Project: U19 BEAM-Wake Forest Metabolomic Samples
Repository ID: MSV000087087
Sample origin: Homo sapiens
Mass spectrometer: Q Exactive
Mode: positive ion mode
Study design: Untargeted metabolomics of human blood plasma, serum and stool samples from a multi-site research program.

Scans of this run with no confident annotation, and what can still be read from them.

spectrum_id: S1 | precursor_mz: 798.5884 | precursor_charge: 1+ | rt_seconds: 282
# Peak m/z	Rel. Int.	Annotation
145.1015	9	C11H13+
309.2578	54	C23H33+
310.2609	9
337.2531	10	C24H33O+
355.2634	40	C24H35O2+
373.2739	60	C24H37O3+
374.2768	15
391.2841	100	C24H39O4+
392.2879	29
409.1754	11
Result: [2M+NH4]+ of C24H38O4; probably 12-Ketolithocholic acid, CC(CCC(=O)O)C1CCC2C3CCC4CC(O)CCC4(C)C3CC(=O)C12C or a near isomer. Class: Steroids and steroid derivatives. This ion alone may not settle the call.

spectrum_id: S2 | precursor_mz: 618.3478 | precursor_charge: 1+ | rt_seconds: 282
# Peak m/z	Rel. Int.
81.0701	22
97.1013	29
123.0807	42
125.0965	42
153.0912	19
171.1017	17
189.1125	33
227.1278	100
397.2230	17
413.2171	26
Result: Formula candidates: C30H52NO12+, score 0.68. Assuming C30H52NO12+: main product ions: 413.2171 C21H33O8+, 397.2230 C21H33O7+, 227.1278 C12H19O4+, 189.1125 C9H17O4+, 171.1017 C9H15O3+, 153.0912 C9H13O2+, 125.0965 C8H13O+, 123.0807 C8H11O+, 97.1013 C7H13+, 81.0701 C6H9+.

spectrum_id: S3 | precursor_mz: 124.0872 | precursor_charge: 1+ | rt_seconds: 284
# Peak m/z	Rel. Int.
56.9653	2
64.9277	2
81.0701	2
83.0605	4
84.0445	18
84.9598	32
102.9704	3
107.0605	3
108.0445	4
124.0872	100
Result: Tentative composition C6H10N3+. This spectrum alone may not be enough to confirm it.

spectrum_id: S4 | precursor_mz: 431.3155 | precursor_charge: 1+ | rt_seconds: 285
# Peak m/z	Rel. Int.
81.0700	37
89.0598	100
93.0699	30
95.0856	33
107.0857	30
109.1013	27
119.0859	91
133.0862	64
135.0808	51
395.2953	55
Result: Mass differences fit 2 H2O to 395.2953. By mass alone: 135.0808 C9H11O+, 133.0862 C6H13O3+, 119.0859 C9H11+, 109.1013 C8H13+, 107.0857 C8H11+, 95.0856 C7H11+, 93.0699 C7H9+, 89.0598 C4H9O2+, 81.0700 C6H9+. Possible markers: 133.0862 (polyethylene glycol unit), 89.0598 (polyethylene glycol unit).

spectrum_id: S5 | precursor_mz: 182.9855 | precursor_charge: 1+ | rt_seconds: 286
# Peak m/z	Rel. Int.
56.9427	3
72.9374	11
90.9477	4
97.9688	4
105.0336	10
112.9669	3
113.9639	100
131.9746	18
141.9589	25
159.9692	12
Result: Reads as inorganic or metal-containing ion.

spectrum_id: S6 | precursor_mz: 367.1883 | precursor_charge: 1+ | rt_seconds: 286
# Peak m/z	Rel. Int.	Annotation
85.0285	3
134.9845	6	C5H4KO2+
152.9949	19	C5H6KO3+
162.9791	16	C6H4KO3+
180.9899	100	C6H6KO4+
181.9932	5
199.0007	3
237.0523	8	C10H14KO4+
255.0629	4
Result: C18H32KO5+; most likely C18H32O5 as [M+K]+. No structure assigned. This ion alone may not settle the call.

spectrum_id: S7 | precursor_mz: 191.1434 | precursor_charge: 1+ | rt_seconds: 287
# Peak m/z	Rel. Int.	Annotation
69.0339	17	C4H5O+
83.0493	20	C5H7O+
107.0856	26	C8H11+
121.1013	16	C9H13+
128.0195	29
131.0858	18	C10H11+
133.1014	23	C10H13+
135.0807	28	C9H11O+
173.1328	25	C13H17+
191.1434	100	C13H19O+ (precursor)
Result: C13H19O+; most likely C13H18O as [M+H]+. No structure assigned.
Structure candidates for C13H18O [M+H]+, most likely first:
- 4-[(E)-but-2-enylidene]-3,5,5-trimethylcyclohex-2-en-1-one, CC=CC=C1C(C)=CC(=O)CC1(C)C, p=28%
- Damascenone, CC=CC(=O)C1=C(C)C=CCC1(C)C, p=26%
- 1,5,9-trimethylbicyclo[4.3.1]deca-4,8-dien-3-one, CC1=CC(=O)CC2(C)CC1CC=C2C, p=4%
- 4,8,8a-trimethyl-1,4a,5,6-tetrahydronaphthalen-2-one, CC1=CC(=O)CC2(C)C(C)=CCCC12, p=4%
- 5,5,7-trimethyl-3,4,4a,6-tetrahydronaphthalen-2-one, CC1=CC2=CC(=O)CCC2C(C)(C)C1, p=3%
- something else, p=35%

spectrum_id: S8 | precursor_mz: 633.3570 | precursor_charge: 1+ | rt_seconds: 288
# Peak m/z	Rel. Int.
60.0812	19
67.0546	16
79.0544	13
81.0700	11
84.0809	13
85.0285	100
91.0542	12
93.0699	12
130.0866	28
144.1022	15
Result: Formula candidates: C34H53N2O7S+, score 0.44. By mass alone: 144.1022 C7H14NO2+, 130.0866 C6H12NO2+, 93.0699 C7H9+, 91.0542 C7H7+, 85.0285 C4H5O2+, 84.0809 C5H10N+, 81.0700 C6H9+, 79.0544 C6H7+, 67.0546 C5H7+, 60.0812 C3H10N+. Possible markers: 85.0285 (the acylcarnitine marker).

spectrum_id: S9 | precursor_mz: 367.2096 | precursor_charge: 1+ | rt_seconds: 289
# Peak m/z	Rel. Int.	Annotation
81.0700	16	C6H9+
85.0285	63	C4H5O2+
95.0856	23	C7H11+
123.0807	19	C8H11O+
125.0965	15	C8H13O+
139.1121	15	C9H15O+
163.0753	18	C10H11O2+
180.9899	62
309.2063	21	C18H29O4+
367.2092	100	C18H32NaO6+ (precursor)
Result: Tentative composition C18H32NaO6+. This scan alone may not settle the call.

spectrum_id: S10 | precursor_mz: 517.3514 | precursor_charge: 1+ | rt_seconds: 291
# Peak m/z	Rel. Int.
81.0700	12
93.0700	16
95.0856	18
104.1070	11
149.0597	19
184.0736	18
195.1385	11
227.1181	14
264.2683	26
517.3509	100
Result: By mass alone: 104.1070 C5H14NO+, 95.0856 C7H11+, 93.0700 C7H9+, 81.0700 C6H9+. Possible markers: 104.1070 (choline).

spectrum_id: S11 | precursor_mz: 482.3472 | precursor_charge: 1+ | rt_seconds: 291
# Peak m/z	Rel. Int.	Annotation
81.0700	47	C6H9+
90.9767	53
95.0856	52	C7H11+
109.1014	30	C8H13+
121.1014	33	C9H13+
161.1328	29	C12H17+
299.2583	100	C18H35O3+
429.3001	96	C27H41O4+
430.3039	38
437.2640	67
Result: The ion is C27H48NO6+. Class: Steroids and steroid derivatives. This scan alone may not settle the call.

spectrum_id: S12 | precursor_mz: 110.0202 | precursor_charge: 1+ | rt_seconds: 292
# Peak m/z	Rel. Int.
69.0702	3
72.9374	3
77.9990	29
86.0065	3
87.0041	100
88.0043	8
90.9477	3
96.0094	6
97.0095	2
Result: Probably not a sample metabolite as such: magnesium adduct ion, MgC2H4N3O+. This scan alone may not settle the call.

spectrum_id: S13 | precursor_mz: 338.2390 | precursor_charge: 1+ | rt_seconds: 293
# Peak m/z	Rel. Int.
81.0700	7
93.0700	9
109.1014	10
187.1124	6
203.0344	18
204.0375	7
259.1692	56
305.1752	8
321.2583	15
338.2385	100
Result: By mass alone: 109.1014 C8H13+, 93.0700 C7H9+, 81.0700 C6H9+.

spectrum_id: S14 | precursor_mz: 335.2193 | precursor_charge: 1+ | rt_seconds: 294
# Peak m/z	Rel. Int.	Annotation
89.0234	4	C3H5O3+
95.0856	1	C7H11+
107.0858	1	C8H11+
109.1014	1	C8H13+
145.0862	1	C7H13O3+
195.0997	3	C9H16NaO3+
203.0345	2
289.2525	2
317.2473	4
335.2194	100	C18H32NaO4+ (precursor)
Result: C18H32NaO4+; most likely C18H32O4 as [M+Na]+. No structure assigned.

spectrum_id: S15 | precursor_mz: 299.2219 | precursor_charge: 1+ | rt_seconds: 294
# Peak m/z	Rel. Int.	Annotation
71.0858	17	C5H11+
81.0700	14	C6H9+
89.0597	12
95.0856	17	C7H11+
151.1118	14	C10H15O+
252.2686	18
263.2005	30	C17H27O2+
281.2111	63	C17H29O3+
282.2147	13
282.2791	100
Result: C17H31O4+; most likely C17H30O4 as [M+H]+. No structure assigned.

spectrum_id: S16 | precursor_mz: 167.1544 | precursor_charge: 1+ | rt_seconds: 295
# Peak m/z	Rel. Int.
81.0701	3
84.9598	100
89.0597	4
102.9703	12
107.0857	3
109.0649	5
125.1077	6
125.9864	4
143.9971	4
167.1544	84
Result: Tentative composition C10H19N2+. This spectrum alone may not be enough to confirm it. Some main peaks are unassigned, so the spectrum may be mixed.

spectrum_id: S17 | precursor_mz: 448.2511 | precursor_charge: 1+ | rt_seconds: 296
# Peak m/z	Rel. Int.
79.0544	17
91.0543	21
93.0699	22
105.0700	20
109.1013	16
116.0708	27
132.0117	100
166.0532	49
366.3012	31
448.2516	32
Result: By mass alone: 116.0708 C5H10NO2+, 109.1013 C8H13+, 105.0700 C8H9+, 93.0699 C7H9+, 91.0543 C7H7+, 79.0544 C6H7+. Possible markers: 91.0543 (benzyl or tropylium).

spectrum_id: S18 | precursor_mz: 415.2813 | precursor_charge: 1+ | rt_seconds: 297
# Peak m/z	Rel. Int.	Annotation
81.0700	2	C6H9+
95.0855	3	C7H11+
107.0857	3	C8H11+
109.1013	2	C8H13+
119.0857	27	C9H11+
120.0891	3
135.1170	3	C10H15+
147.1169	2	C11H15+
357.2788	13	C24H37O2+
415.2818	100	C24H40NaO4+ (precursor)
Result: [M+Na]+ of C24H40O4; best candidate, uncertain: Deoxycholic acid, CC(CCC(=O)O)C1CCC2C3CCC4CC(O)CCC4(C)C3CC(O)C12C.
Structure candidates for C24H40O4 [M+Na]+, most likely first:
- Deoxycholic acid, CC(CCC(=O)O)C1CCC2C3CCC4CC(O)CCC4(C)C3CC(O)C12C, p=64%
- something else, p=36%

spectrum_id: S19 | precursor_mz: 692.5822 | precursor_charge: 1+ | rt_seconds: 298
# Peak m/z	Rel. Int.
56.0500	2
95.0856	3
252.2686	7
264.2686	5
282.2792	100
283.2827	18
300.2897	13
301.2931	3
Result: Formula candidates: C42H78NO6+, score 0.79. Top candidate: [M+NH4]+ of C42H74O6. Assuming C42H78NO6+: fragment formulas: 300.2897 C18H38NO2+, 282.2792 C18H36NO+, 264.2686 C18H34N+, 252.2686 C17H34N+.

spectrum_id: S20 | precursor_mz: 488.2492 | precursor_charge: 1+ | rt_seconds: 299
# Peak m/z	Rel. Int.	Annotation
85.0285	100	C4H5O2+
86.0965	25
93.0700	14	C7H9+
95.0855	14	C7H11+
107.0856	15	C8H11+
132.1022	34
149.0599	25	C9H9O2+
305.1382	18
411.1989	35
429.2091	19
Result: Tentative composition C23H38NO10+.

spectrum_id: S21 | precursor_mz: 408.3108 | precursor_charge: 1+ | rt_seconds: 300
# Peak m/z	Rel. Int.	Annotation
159.1168	5	C12H15+
213.1640	9	C16H21+
319.2419	10	C24H31+
337.2525	43	C24H33O+
338.2559	13
355.2631	100	C24H35O2+
356.2665	29
373.2736	35	C24H37O3+
374.2769	10
408.3109	7	C24H42NO4+ (precursor)
Result: [M+NH4]+ of C24H38O4; a weak lead is 7alpha-hydroxy-3-oxo-5beta-cholan-24-oate, CC(CCC(=O)O)C1CCC2C3C(O)CC4CC(=O)CCC4(C)C3CCC12C or something close to it. Class: Steroids and steroid derivatives.
Structure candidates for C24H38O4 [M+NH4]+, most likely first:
- 7alpha-hydroxy-3-oxo-5beta-cholan-24-oate, CC(CCC(=O)O)C1CCC2C3C(O)CC4CC(=O)CCC4(C)C3CCC12C, p=41%
- 12alpha-hydroxy-3-oxo-5beta-cholan-24-oate, CC(CCC(=O)O)C1CCC2C3CCC4CC(=O)CCC4(C)C3CC(O)C12C, p=24%
- 3beta-Hydroxy-11-oxo-5beta-cholan-24-oic Acid, CC(CCC(=O)O)C1CCC2C3CCC4CC(O)CCC4(C)C3C(=O)CC12C, p=6%
- CC(CCC(=O)O)C1CCC2C3CC(=O)C4CC(O)CCC4(C)C3CCC12C, p=5%
- something else, p=24%

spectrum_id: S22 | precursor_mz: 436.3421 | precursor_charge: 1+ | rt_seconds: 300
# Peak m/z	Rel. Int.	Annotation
95.0856	58	C7H11+
141.0186	100	C6H5O4+
151.0755	68	C9H11O2+
159.0286	85
169.0132	80
187.0242	98
191.1072	72	C12H15O2+
215.0185	64
367.2997	79
436.3415	50	C26H46NO4+ (precursor)
Result: Tentative composition C26H46NO4+.
Structure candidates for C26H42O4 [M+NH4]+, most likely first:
- Maxacalcitol, C=C1C(=CC=C2CCCC3(C)C2CCC3C(C)OCCC(C)(C)O)CC(O)CC1O, p=36%
- C=C1C(=CC=C2CCCC3(C)C2CCC3C(C)COCC(C)(C)O)CC(O)CC1O, p=6%
- something else, p=58%

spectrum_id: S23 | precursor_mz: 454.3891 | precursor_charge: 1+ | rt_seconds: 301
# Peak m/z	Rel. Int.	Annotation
81.0700	16	C6H9+
89.0597	11
93.0699	15	C7H9+
95.0855	12	C7H11+
109.1012	17	C8H13+
140.0685	17
365.3202	100	C27H41+
366.3234	38
383.3307	56	C27H43O+
384.3340	18
Result: [M+NH4]+ of C27H48O4; probably 5beta-cholestane-3alpha,7alpha,12alpha,26-tetrol, CC(CO)CCCC(C)C1CCC2C3C(O)CC4CC(O)CCC4(C)C3CC(O)C12C or a near isomer. Class: Steroids and steroid derivatives.
Structure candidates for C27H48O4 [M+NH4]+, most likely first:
- Cholestane-3,7,12,25-tetrol, CC(CCCC(C)(C)O)C1CCC2C3C(O)CC4CC(O)CCC4(C)C3CC(O)C12C, p=11%
- 5beta-cholestane-3alpha,7alpha,12alpha,26-tetrol, CC(CO)CCCC(C)C1CCC2C3C(O)CC4CC(O)CCC4(C)C3CC(O)C12C, p=8%
- 5beta-cholestane-3alpha,7alpha,12alpha,24-tetrol, CC(C)C(O)CCC(C)C1CCC2C3C(O)CC4CC(O)CCC4(C)C3CC(O)C12C, p=5%
- 5beta-Cholestane-3alpha,7alpha,12alpha,23-tetrol, CC(C)CC(O)CC(C)C1CCC2C3C(O)CC4CC(O)CCC4(C)C3CC(O)C12C, p=3%
- something else, p=73%

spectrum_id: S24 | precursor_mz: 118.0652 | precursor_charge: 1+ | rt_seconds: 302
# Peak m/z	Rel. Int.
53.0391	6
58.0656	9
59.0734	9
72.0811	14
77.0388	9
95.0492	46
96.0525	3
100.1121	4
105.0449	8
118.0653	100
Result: The ion is C8H8N+.

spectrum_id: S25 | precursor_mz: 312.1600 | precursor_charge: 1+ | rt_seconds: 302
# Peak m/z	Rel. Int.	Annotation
69.0703	27	C5H9+
81.0701	26	C6H9+
112.0758	53	C6H10NO+
125.0964	31	C8H13O+
141.0702	29	C11H9+
169.0649	64	C12H9O+
227.0703	100	C14H11O3+
228.0740	19
293.2114	25
312.1602	19	C19H22NO3+ (precursor)
Result: [M+H]+ of C19H21NO3; best candidate, uncertain: Piperettine, O=C(C=CC=CC=Cc1ccc2c(c1)OCO2)N1CCCCC1. Class: Benzodioxoles.
Structure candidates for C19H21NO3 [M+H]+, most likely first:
- Piperettine, O=C(C=CC=CC=Cc1ccc2c(c1)OCO2)N1CCCCC1, p=51%
- something else, p=49%

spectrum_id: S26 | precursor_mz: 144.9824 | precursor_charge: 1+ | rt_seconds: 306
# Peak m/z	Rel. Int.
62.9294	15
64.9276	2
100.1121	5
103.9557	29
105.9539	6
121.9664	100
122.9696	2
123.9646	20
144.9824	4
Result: Reads as inorganic or metal-containing ion.

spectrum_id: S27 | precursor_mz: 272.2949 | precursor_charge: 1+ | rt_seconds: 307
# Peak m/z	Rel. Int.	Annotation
55.0547	6	C4H7+
57.0704	7	C4H9+
69.0703	10	C5H9+
71.0859	5	C5H11+
83.0857	8	C6H11+
97.1013	7	C7H13+
119.0858	5
254.2843	100	C17H36N+
255.2876	15
272.2947	17	C17H38NO+ (precursor)
Result: Tentatively the lipid SPB 17:0;O (C17H37NO, [M+H]+).

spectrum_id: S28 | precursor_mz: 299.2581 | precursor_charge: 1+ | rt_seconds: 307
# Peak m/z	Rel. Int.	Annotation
57.0704	79	C4H9+
67.0546	45	C5H7+
69.0702	70	C5H9+
71.0858	82	C5H11+
81.0700	100	C6H9+
83.0857	74	C6H11+
95.0855	90	C7H11+
97.1012	65	C7H13+
109.1013	51	C8H13+
282.2791	87
Result: C18H35O3+; most likely C18H34O3 as [M+H]+. No structure assigned. Class: Fatty Acyls.
Structure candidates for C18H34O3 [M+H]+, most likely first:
- 9-Oxooctadecanoic acid, CCCCCCCCCC(=O)CCCCCCCC(=O)O, p=30%
- 10-Oxooctadecanoic acid, CCCCCCCCC(=O)CCCCCCCCC(=O)O, p=5%
- FA 18:1+1O, CCCCCCCCC1OC1CCCCCCCC(=O)O, p=4%
- something else, p=61%

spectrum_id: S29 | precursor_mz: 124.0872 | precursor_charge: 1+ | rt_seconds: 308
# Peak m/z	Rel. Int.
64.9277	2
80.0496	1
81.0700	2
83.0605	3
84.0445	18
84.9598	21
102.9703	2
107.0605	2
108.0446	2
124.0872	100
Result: Tentative composition C6H10N3+.

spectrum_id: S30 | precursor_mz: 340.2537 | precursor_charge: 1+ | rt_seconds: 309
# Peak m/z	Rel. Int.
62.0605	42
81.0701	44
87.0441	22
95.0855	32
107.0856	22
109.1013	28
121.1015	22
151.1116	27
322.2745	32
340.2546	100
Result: By mass alone: 121.1015 C9H13+, 109.1013 C8H13+, 107.0856 C8H11+, 95.0855 C7H11+, 87.0441 C4H7O2+, 81.0701 C6H9+, 62.0605 C2H8NO+.

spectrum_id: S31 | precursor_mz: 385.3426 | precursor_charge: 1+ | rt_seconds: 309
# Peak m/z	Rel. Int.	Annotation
60.0812	3
81.0700	2
84.0809	100	C5H10N+
85.0285	23	C4H5O2+
85.0842	5
129.1024	3
130.0866	12	C6H12NO2+
147.1128	5	C6H15N2O2+
322.3102	6	C21H40NO+
385.3425	12	C22H45N2O3+ (precursor)
Result: C22H45N2O3+; most likely C22H44N2O3 as [M+H]+. No structure assigned. Class: Carboxylic acids and derivatives.
Structure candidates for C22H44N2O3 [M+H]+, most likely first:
- 2-amino-6-(hexadecanoylamino)hexanoic acid, CCCCCCCCCCCCCCCC(=O)NCCCCC(N)C(=O)O, p=13%
- Lys-C16:0, CCCCCCCCCCCCCCCC(=O)NC(CCCCN)C(=O)O, p=9%
- something else, p=78%

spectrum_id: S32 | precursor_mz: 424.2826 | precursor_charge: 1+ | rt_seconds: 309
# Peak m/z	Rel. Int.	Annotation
60.0812	14	C3H10N+
81.0700	19	C6H9+
84.0809	28	C5H10N+
85.0285	44	C4H5O2+
165.0910	16	C10H13O2+
252.2687	100	C17H34N+
253.2723	20
270.2793	48	C17H36NO+
406.2718	23	C20H41NO5P+
424.2817	23	C20H43NO6P+ (precursor)
Result: Tentatively the lipid LPE O-15:1 (C20H42NO6P, [M+H]+).

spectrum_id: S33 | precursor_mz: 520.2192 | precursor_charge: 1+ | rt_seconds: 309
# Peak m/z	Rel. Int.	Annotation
89.0598	16	C4H9O2+
95.0856	9	C7H11+
105.0336	16	C7H5O+
133.0863	10	C6H13O3+
149.0599	100	C9H9O2+
150.0633	10
163.0755	19	C10H11O2+
166.0866	11	C9H12NO2+
184.0737	10
193.0865	16	C11H13O3+
Result: C26H34NO10+; most likely C26H30O10 as [M+NH4]+. No structure assigned. Class: Benzene and substituted derivatives. This scan alone may not settle the call.
Structure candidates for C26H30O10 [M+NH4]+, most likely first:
- O=C(CCC(=O)OCCOCCOC(=O)c1ccccc1)OCCOCCOC(=O)c1ccccc1 (in silico), p=19%
- something else, p=81%

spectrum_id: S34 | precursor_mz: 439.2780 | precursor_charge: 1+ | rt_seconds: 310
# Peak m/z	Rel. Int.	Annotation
81.0700	6	C6H9+
89.0598	10
90.9766	11
95.0855	5	C7H11+
128.0321	32	C3H7NNaO3+
180.9900	19
352.2458	23	C18H35NNaO4+
353.2490	8
421.2673	7	C21H38N2NaO5+
439.2780	100	C21H40N2NaO6+ (precursor)
Result: Tentative composition C21H40N2NaO6+.
